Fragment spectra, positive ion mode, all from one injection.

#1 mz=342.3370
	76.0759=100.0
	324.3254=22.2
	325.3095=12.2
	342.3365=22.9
Precursor loses NH3 to 325.3095, H2O to 324.3254. Tentatively N-(2-hydroxypropyl)octadecanamide, CCCCCCCCCCCCCCCCCC(=O)NCC(C)O or a related isomer (C21H43NO2, [M+H]+). (p = 0.58). Eluted at 5.8 min.
Structure candidates for C21H43NO2 [M+H]+, most likely first: 0.58 N-(2-hydroxypropyl)octadecanamide, CCCCCCCCCCCCCCCCCC(=O)NCC(C)O; 0.42 none of these

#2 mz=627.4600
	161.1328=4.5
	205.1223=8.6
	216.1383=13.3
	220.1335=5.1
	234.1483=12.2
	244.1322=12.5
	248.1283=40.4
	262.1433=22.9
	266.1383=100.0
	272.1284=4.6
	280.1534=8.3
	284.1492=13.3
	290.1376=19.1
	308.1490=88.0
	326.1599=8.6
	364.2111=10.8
Ion formula probably C37H64NaO6+. This ion alone may not settle the call. Much of the strong signal is not assigned to this ion. Eluted at 5.8 min.

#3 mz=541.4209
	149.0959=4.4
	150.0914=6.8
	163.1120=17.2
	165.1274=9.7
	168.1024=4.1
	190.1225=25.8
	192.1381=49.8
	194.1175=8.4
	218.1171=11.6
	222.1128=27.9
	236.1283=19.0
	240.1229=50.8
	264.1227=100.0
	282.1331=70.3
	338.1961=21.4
Low-mass fragments fit 165.1274 C11H17O+, 163.1120 C11H15O+, 150.0914 C9H12NO+. Formula candidates: C30H57N2O6+, score 0.67. If right, neutral C30H53NO6, [M+NH4]+. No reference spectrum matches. Eluted at 5.8 min.

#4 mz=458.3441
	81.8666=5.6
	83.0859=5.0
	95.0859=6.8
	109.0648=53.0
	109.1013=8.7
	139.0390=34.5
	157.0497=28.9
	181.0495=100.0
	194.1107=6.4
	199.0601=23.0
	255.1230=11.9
Ion formula probably C23H49NNaO6+. This ion alone may not settle the call. Eluted at 5.8 min.

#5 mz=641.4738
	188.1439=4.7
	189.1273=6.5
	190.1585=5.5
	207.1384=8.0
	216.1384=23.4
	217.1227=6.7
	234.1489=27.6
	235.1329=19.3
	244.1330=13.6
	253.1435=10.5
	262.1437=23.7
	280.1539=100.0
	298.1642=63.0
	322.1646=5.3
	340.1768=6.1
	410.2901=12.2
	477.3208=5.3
Ion formula probably C35H65N2O8+. (p = 0.67). Eluted at 5.9 min.

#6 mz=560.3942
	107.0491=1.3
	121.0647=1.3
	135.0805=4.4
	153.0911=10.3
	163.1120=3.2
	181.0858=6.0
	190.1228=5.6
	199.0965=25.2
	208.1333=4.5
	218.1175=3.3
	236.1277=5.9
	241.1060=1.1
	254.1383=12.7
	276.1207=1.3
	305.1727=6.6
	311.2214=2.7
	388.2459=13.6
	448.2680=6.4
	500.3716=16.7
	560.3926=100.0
Precursor loses C2H4O2 to 500.3716. Low-mass fragments fit 163.1120 C11H15O+, 135.0805 C9H11O+, 121.0647 C8H9O+. No confident formula. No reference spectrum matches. Eluted at 5.9 min.

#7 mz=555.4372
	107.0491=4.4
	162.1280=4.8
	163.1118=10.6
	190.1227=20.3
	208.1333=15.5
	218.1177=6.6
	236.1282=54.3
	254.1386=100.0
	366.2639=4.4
Ion formula probably C31H59N2O6+. (p = 0.57). Eluted at 5.9 min.

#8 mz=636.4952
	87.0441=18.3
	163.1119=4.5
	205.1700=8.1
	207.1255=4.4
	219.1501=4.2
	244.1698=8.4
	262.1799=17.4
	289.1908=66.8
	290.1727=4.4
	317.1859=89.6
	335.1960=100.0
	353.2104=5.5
Low-mass fragments fit 87.0441 C4H7O2+. Formula candidates: C36H66N3O6+, score 0.17. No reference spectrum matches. Eluted at 5.9 min.

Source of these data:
Source: Zea mays, Bacillus subtilis
MS platform: Q-Exactive
Preparation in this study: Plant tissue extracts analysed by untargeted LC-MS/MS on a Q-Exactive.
This injection: time: time point T4; material: root
Title: Corn Time Laps II
